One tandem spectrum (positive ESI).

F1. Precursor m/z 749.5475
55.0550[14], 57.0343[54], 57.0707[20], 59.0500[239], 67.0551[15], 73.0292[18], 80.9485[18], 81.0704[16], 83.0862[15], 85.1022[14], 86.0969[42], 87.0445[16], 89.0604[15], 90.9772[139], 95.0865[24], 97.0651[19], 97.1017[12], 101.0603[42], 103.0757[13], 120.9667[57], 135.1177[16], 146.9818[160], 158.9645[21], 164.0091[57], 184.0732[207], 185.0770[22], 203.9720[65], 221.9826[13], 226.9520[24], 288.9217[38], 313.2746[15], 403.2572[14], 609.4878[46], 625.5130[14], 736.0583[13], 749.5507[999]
Low-mass fragments fit 135.1177 C10H15+, 103.0757 C5H11O2+, 101.0603 C5H9O2+, 97.1017 C7H13+, 97.0651 C6H9O+, 89.0604 C4H9O2+, 87.0445 C4H7O2+, 86.0969 C5H12N+, 83.0862 C6H11+, 81.0704 C6H9+. No confident formula. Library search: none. Retention 70.3 min.

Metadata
Organism: Bathymodiolus brooksi
MS platform: Q Exactive
Preparation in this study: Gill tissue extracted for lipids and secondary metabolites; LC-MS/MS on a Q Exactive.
This injection: material: gill tissue
Project: Bathymodiolus comp
